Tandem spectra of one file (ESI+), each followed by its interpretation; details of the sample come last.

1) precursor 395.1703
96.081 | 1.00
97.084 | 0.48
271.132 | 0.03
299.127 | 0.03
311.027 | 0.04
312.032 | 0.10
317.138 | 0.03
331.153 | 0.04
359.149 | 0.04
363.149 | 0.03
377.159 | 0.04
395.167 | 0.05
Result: Likely metal adduct ion. (p = 0.57). Eluted at 339 s.

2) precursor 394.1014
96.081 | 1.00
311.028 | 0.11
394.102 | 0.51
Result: Tentative formulas, best first: C20H19ClF2NO3+ (score 0.50, explains 100%); C19H19F2NO4P+ (score 0.43, explains 100%). If right, neutral C20H18ClF2NO3, [M+H]+. Under C20H19ClF2NO3+: fragments: 311.028 C15H10ClF2O3+, 96.081 C6H10N+. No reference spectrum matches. Eluted at 340 s.

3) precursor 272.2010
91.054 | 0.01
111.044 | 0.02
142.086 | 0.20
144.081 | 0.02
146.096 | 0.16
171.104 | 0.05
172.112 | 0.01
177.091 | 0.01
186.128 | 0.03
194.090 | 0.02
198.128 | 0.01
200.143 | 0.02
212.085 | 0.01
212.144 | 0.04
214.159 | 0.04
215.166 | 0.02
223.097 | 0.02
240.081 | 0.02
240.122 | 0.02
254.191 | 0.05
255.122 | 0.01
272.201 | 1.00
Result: Ion C18H26NO+, likely [M+H]+ of C18H25NO; structure open. (p = 0.84). Eluted at 345 s.
Peak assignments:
91.054 = C7H7+
144.081 = C10H10N+
146.096 = C10H12N+
171.104 = C12H13N+•
172.112 = C12H14N+
186.128 = C13H16N+ (C5H10O lost)
198.128 = C14H16N+ (C4H10O lost)
200.143 = C14H18N+ (C4H8O lost)
212.144 = C15H18N+ (C3H8O lost)
214.159 = C15H20N+ (C3H6O lost)
254.191 = C18H24N+ (H2O lost)
272.201 = precursor

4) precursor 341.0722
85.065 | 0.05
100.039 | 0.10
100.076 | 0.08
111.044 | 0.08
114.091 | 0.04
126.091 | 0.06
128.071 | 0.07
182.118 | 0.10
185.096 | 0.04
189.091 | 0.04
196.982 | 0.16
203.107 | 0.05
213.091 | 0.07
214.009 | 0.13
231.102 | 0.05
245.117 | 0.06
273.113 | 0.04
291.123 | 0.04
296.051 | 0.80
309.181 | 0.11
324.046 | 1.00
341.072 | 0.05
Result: Losses from the precursor: NH3 to 324.046, CH3NO to 296.051. Tentative formulas, best first: C15H18ClN2O3S+ (score 0.61, explains 89%). If right, neutral C15H17ClN2O3S, [M+H]+. Under C15H18ClN2O3S+: peaks explained: 324.046 C15H15ClNO3S+, 296.051 C14H15ClNO2S+, 245.117 C15H17O3+, 231.102 C14H15O3+, 214.009 C9H9ClNOS+, 213.091 C14H13O2+, 203.107 C13H15O2+, 196.982 C9H6ClOS+, 189.091 C12H13O2+, 185.096 C13H13O+, 182.118 C10H16NO2+, 128.071 C6H10NO2+, 126.091 C7H12NO+, 114.091 C6H12NO+, 111.044 C6H7O2+, 100.076 C5H10NO+, 100.039 C4H6NO2+, 85.065 C5H9O+. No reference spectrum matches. Eluted at 346 s.

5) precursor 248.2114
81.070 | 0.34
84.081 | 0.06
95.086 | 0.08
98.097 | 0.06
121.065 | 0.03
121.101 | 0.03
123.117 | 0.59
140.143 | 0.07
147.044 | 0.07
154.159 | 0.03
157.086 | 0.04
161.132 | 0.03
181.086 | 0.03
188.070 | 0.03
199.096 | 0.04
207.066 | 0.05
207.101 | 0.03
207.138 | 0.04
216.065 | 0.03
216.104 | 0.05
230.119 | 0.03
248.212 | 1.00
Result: Ion C15H26N3+, likely [M+H]+ of C15H25N3; structure open. (p = 0.80). Eluted at 364 s.
Peak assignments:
81.070 = C6H9+
84.081 = C5H10N+
95.086 = C7H11+
98.097 = C6H12N+
121.101 = C9H13+
123.117 = C9H15+
140.143 = C9H18N+
154.159 = C10H20N+ (C5H6N2 lost)
161.132 = C12H17+ (C3H9N3 lost)
248.212 = precursor

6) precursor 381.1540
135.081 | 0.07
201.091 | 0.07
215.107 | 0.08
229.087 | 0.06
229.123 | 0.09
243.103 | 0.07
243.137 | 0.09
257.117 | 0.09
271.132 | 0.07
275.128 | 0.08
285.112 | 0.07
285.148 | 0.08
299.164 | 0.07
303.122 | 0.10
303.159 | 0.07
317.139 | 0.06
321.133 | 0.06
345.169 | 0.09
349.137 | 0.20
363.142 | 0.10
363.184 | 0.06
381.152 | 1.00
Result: Losses from the precursor: C2H4O2 to 321.133, CH2O2 + H2O to 317.139, C6H12O6 to 201.091. Fragments with one fitting formula: 135.081 C9H11O+. Formula: undetermined. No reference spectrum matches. Eluted at 366 s.

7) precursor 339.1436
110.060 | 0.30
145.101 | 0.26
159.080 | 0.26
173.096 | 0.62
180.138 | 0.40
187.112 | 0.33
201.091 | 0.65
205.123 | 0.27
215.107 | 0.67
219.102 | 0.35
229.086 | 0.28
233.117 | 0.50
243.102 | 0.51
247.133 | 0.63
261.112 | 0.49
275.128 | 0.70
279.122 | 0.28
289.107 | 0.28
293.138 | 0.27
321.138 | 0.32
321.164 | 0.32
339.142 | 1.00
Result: Losses from the precursor: CH2O2 to 293.138, C2H4O2 to 279.122, CH2O2 + H2O to 275.128, C6H12O6 to 159.080. Tentative formulas, best first: C17H23O7+ (score 0.74, explains 73%). If right, neutral C17H22O7, [M+H]+. Under C17H23O7+: peaks explained: 293.138 C16H21O5+, 289.107 C16H17O5+, 275.128 C16H19O4+, 261.112 C15H17O4+, 247.133 C15H19O3+, 243.102 C15H15O3+, 233.117 C14H17O3+, 229.086 C14H13O3+, 219.102 C13H15O3+, 215.107 C14H15O2+, 205.123 C13H17O2+, 201.091 C13H13O2+, 187.112 C13H15O+, 173.096 C12H13O+, 159.080 C11H11O+, 145.101 C11H13+. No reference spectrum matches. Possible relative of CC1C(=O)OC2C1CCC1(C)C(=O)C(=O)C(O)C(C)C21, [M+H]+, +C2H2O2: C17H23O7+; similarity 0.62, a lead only. Eluted at 368 s.

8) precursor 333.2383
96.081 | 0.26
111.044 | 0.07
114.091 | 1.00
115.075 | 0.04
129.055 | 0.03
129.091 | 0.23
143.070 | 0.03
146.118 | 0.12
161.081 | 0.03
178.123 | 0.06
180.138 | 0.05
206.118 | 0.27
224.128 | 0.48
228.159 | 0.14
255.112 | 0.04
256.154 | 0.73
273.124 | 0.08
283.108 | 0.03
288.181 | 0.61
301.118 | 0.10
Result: Ion C16H33N2O5+, likely [M+NH4]+ of C16H29NO5; structure open. (p = 0.76). Eluted at 369 s.
Peak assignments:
96.081 = C6H10N+
111.044 = C6H7O2+
114.091 = C6H12NO+
129.091 = C7H13O2+
146.118 = C7H16NO2+
178.123 = C11H16NO+
180.138 = C11H18NO+
228.159 = C12H22NO3+
256.154 = C13H22NO4+ (C3H11NO lost)
288.181 = C14H26NO5+ (C2H7N lost)

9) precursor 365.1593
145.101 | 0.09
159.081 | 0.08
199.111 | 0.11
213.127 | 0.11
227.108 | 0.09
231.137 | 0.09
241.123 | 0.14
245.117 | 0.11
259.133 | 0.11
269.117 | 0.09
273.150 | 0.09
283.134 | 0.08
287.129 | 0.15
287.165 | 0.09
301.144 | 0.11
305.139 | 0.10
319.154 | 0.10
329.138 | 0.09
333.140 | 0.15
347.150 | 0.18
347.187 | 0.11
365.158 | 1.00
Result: Ion C19H25O7+, likely [M+H]+ of C19H24O7; structure open. (p = 0.89). Eluted at 371 s.
Peak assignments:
145.101 = C11H13+
159.081 = C11H11O+
199.111 = C14H15O+
213.127 = C15H17O+
227.108 = C15H15O2+
231.137 = C15H19O2+
241.123 = C16H17O2+
245.117 = C15H17O3+
259.133 = C16H19O3+
269.117 = C17H17O3+ (C2H8O4 lost)
283.134 = C18H19O3+ (CH6O4 lost)
287.129 = C17H19O4+ (C2H6O3 lost)
287.165 = C18H23O3+ (CH2O4 lost)
301.144 = C18H21O4+ (CH2O2 + H2O lost)
305.139 = C17H21O5+ (C2H4O2 lost)
319.154 = C18H23O5+ (CH2O2 lost)
329.138 = C19H21O5+ (2 H2O lost)
347.150 = C19H23O6+ (H2O lost)
365.158 = precursor

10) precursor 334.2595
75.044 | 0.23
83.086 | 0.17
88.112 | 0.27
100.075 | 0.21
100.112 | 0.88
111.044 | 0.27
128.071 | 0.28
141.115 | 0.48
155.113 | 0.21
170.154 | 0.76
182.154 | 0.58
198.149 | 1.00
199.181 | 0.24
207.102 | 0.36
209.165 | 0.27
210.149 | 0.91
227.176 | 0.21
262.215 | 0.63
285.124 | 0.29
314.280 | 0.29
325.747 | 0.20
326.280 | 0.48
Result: Fragments with one fitting formula: 170.154 C10H20NO+, 128.071 C6H10NO2+, 111.044 C6H7O2+, 100.112 C6H14N+, 100.075 C5H10NO+, 88.112 C5H14N+, 83.086 C6H11+, 75.044 C3H7O2+. Tentative formulas, best first: C17H36NO5+ (score 0.18, explains 51%). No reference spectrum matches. Eluted at 380 s.

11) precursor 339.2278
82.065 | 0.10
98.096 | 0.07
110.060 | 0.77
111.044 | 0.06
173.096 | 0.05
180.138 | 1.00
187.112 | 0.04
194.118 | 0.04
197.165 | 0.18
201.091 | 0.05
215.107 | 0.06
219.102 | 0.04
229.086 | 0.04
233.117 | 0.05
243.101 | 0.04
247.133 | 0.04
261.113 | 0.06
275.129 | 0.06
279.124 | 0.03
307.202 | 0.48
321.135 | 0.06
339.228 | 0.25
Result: Ion C18H31N2O4+, likely [M+H]+ of C18H30N2O4; structure open. (p = 0.86). Eluted at 380 s.
Peak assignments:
82.065 = C5H8N+
98.096 = C6H12N+
110.060 = C6H8NO+
111.044 = C6H7O2+
173.096 = C12H13O+
180.138 = C11H18NO+
194.118 = C11H16NO2+
197.165 = C11H21N2O+
247.133 = C15H19O3+ (C3H12N2O lost)
307.202 = C17H27N2O3+ (CH4O lost)
339.228 = precursor

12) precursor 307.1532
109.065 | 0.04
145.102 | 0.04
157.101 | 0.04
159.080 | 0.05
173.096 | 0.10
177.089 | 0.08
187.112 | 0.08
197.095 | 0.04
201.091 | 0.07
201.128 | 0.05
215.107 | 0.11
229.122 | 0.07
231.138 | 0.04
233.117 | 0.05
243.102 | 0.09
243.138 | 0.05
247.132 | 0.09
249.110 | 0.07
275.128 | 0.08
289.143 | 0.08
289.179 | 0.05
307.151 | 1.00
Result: Losses from the precursor: H2O to 289.143, CH4O to 275.128, C2H4O2 to 247.132, CH2O2 + H2O to 243.138. Fragments with one fitting formula: 157.101 C12H13+, 145.102 C11H13+, 109.065 C7H9O+. Formula: undetermined. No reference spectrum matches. Eluted at 381 s.

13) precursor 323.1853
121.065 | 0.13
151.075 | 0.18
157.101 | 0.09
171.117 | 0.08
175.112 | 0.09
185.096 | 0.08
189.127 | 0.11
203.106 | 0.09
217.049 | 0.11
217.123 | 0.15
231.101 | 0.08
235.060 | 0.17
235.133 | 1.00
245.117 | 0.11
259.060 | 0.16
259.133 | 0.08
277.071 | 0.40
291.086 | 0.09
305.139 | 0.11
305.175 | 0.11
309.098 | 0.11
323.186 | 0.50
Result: Tentative composition C18H27O5+. (p = 0.82). Eluted at 381 s.
Peak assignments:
121.065 = C8H9O+
151.075 = C9H11O2+
157.101 = C12H13+
171.117 = C13H15+
175.112 = C12H15O+
189.127 = C13H17O+
203.106 = C13H15O2+
217.123 = C14H17O2+
235.133 = C14H19O3+ (C4H8O2 lost)
245.117 = C15H17O3+ (C3H10O2 lost)
259.133 = C16H19O3+ (C2H8O2 lost)
305.175 = C18H25O4+ (H2O lost)
323.186 = precursor

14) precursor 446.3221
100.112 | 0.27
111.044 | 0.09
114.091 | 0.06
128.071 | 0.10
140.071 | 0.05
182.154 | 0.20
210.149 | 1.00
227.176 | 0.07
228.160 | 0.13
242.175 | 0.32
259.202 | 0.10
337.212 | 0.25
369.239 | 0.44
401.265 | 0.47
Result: Tentative composition C22H44N3O6+. Another ion of the same compound would help confirm this. (p = 0.63). Eluted at 382 s.
Peak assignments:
100.112 = C6H14N+
111.044 = C6H7O2+
114.091 = C6H12NO+
128.071 = C6H10NO2+
140.071 = C7H10NO2+
182.154 = C11H20NO+
210.149 = C12H20NO2+
227.176 = C12H23N2O2+
228.160 = C12H22NO3+
242.175 = C13H24NO3+
259.202 = C13H27N2O3+
369.239 = C19H33N2O5+ (C3H11NO lost)
401.265 = C20H37N2O6+ (C2H7N lost)

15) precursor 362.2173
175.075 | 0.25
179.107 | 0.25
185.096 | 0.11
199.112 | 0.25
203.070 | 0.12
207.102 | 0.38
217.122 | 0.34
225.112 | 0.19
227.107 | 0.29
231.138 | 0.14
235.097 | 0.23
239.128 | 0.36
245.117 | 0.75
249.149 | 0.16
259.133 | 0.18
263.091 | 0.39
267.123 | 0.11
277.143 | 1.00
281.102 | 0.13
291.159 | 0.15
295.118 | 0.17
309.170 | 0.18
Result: Tentatively Xylaric acid C, COCC1(O)CCC(C(C)C)C(C=C(CO)C(=O)O)C1C(=O)OC or a related isomer (C17H28O7, [M+NH4]+). (p = 0.50). Eluted at 384 s.
Peak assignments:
175.075 = C11H11O2+
179.107 = C11H15O2+
185.096 = C13H13O+
199.112 = C14H15O+
217.122 = C14H17O2+
231.138 = C15H19O2+
245.117 = C15H17O3+
249.149 = C15H21O3+
259.133 = C16H19O3+
267.123 = C14H19O5+ (C3H13NO2 lost)
277.143 = C16H21O4+ (CH11NO3 lost)
291.159 = C17H23O4+ (H9NO3 lost)
309.170 = C17H25O5+ (2 H2O + NH3 lost)
Possible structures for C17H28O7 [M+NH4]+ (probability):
Xylaric acid C, COCC1(O)CCC(C(C)C)C(C=C(CO)C(=O)O)C1C(=O)OC: 0.10
not listed: 0.90

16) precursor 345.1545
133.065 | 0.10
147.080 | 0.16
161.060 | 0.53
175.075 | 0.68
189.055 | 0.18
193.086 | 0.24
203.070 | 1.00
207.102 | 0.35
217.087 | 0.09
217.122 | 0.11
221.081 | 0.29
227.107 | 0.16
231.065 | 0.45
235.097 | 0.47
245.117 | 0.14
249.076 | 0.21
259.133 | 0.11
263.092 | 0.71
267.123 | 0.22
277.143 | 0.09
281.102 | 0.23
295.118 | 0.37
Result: Ion C16H25O8+, likely [M+H]+ of C16H24O8; structure open. Class: Carboxylic acids and derivatives. (p = 0.99). Eluted at 387 s.
Peak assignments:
133.065 = C9H9O+
147.080 = C10H11O+
161.060 = C10H9O2+
175.075 = C11H11O2+
189.055 = C11H9O3+
193.086 = C11H13O3+
207.102 = C12H15O3+
217.087 = C13H13O3+
217.122 = C14H17O2+
227.107 = C15H15O2+
231.065 = C13H11O4+
235.097 = C13H15O4+
245.117 = C15H17O3+
249.076 = C13H13O5+ (C3H12O3 lost)
263.092 = C14H15O5+ (C2H10O3 lost)
267.123 = C14H19O5+ (C2H6O3 lost)
281.102 = C14H17O6+ (C2H8O2 lost)
295.118 = C15H19O6+ (CH6O2 lost)

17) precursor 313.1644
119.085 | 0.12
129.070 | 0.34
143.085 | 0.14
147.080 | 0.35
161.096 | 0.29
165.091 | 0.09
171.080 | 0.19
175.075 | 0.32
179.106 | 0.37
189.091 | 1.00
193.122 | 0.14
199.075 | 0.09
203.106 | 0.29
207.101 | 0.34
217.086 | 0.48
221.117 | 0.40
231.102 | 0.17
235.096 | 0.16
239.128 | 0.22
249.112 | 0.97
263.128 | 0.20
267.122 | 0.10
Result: Ion C16H25O6+, likely [M+H]+ of C16H24O6; structure open. (p = 0.94). Eluted at 396 s.
Peak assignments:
119.085 = C9H11+
129.070 = C10H9+
143.085 = C11H11+
147.080 = C10H11O+
161.096 = C11H13O+
165.091 = C10H13O2+
171.080 = C12H11O+
179.106 = C11H15O2+
193.122 = C12H17O2+
199.075 = C13H11O2+
203.106 = C13H15O2+
207.101 = C12H15O3+
217.086 = C13H13O3+ (C3H12O3 lost)
221.117 = C13H17O3+ (C3H8O3 lost)
231.102 = C14H15O3+ (C2H10O3 lost)
235.096 = C13H15O4+ (C3H10O2 lost)
239.128 = C13H19O4+ (C3H6O2 lost)
249.112 = C14H17O4+ (C2H8O2 lost)
263.128 = C15H19O4+ (CH6O2 lost)
267.122 = C14H19O5+ (C2H6O lost)

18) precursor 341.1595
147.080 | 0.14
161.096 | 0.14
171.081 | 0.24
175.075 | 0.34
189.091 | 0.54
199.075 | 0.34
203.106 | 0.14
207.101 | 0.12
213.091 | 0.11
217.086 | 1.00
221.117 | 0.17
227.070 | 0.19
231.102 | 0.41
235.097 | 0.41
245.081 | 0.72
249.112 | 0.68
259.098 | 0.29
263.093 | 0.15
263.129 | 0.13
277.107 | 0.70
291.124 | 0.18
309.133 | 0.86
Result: Ion C17H25O7+, likely [M+H]+ of C17H24O7; structure open. (p = 0.98). Eluted at 415 s.
Peak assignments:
147.080 = C10H11O+
161.096 = C11H13O+
171.081 = C12H11O+
175.075 = C11H11O2+
189.091 = C12H13O2+
203.106 = C13H15O2+
207.101 = C12H15O3+
213.091 = C14H13O2+
221.117 = C13H17O3+
227.070 = C14H11O3+
231.102 = C14H15O3+
235.097 = C13H15O4+
245.081 = C14H13O4+ (C3H12O3 lost)
249.112 = C14H17O4+ (C3H8O3 lost)
259.098 = C15H15O4+ (C2H10O3 lost)
263.129 = C15H19O4+ (C2H6O3 lost)
277.107 = C15H17O5+ (C2H8O2 lost)
291.124 = C16H19O5+ (CH6O2 lost)
309.133 = C16H21O6+ (CH4O lost)

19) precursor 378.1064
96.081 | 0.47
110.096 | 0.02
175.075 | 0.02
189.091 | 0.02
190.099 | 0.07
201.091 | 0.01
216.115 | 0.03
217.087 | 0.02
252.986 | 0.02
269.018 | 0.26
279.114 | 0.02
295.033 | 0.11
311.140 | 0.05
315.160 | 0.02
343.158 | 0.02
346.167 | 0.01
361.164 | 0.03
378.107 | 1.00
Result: Fragments with one fitting formula: 96.081 C6H10N+. Tentative formulas, best first: C13H21N3O8P+ (score 0.15, explains 68%); C19H25BrNO2+ (score 0.10, explains 68%). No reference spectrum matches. Eluted at 416 s.

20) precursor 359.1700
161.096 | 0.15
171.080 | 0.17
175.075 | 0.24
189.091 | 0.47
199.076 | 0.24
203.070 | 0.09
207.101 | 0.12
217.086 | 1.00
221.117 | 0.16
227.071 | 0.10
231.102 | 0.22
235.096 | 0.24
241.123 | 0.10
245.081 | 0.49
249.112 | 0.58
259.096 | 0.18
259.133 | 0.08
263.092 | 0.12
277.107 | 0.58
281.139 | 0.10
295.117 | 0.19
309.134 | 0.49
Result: Ion C17H27O8+, likely [M+H]+ of C17H26O8; structure open. (p = 0.90). Eluted at 416 s.
Peak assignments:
161.096 = C11H13O+
171.080 = C12H11O+
175.075 = C11H11O2+
189.091 = C12H13O2+
207.101 = C12H15O3+
221.117 = C13H17O3+
227.071 = C14H11O3+
231.102 = C14H15O3+
241.123 = C16H17O2+
245.081 = C14H13O4+
249.112 = C14H17O4+
259.096 = C15H15O4+
259.133 = C16H19O3+
263.092 = C14H15O5+ (C3H12O3 lost)
277.107 = C15H17O5+ (C2H10O3 lost)
281.139 = C15H21O5+ (C2H6O3 lost)
295.117 = C15H19O6+ (C2H8O2 lost)
309.134 = C16H21O6+ (CH6O2 lost)

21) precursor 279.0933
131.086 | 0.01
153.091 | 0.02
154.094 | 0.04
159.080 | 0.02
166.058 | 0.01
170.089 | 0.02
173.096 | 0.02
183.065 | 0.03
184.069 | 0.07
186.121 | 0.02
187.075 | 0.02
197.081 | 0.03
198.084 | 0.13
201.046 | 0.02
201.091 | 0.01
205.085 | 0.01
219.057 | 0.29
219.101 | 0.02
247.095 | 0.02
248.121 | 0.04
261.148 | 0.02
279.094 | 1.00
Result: Ion formula C18H16OP+; adduct and structure open. A better scan would help confirm this. Eluted at 421 s.

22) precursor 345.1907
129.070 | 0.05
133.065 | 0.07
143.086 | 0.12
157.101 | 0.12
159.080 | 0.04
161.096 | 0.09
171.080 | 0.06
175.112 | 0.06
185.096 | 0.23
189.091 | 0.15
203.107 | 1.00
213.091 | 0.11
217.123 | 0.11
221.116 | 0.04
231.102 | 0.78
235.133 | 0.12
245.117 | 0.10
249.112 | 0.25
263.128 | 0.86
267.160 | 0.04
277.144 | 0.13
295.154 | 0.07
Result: Ion C17H29O7+, likely [M+H]+ of C17H28O7; structure open. (p = 0.88). Eluted at 427 s.
Peak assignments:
129.070 = C10H9+
133.065 = C9H9O+
143.086 = C11H11+
157.101 = C12H13+
159.080 = C11H11O+
161.096 = C11H13O+
171.080 = C12H11O+
175.112 = C12H15O+
185.096 = C13H13O+
189.091 = C12H13O2+
213.091 = C14H13O2+
217.123 = C14H17O2+
231.102 = C14H15O3+
235.133 = C14H19O3+
245.117 = C15H17O3+
249.112 = C14H17O4+ (C3H12O3 lost)
263.128 = C15H19O4+ (C2H10O3 lost)
277.144 = C16H21O4+ (CH8O3 lost)
295.154 = C16H23O5+ (CH6O2 lost)

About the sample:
Source given for the study: environmental samples
Mass spectrometer: Q Exactive
Study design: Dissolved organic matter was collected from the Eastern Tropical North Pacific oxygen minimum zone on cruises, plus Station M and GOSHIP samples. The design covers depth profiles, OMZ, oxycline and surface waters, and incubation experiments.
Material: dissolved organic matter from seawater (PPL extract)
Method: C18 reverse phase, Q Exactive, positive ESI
Extract: solid phase extraction (PPL), methanol
Dataset: Lab ETNP 2017 and 2018
Keywords: DOM, marine metabolomes
Repository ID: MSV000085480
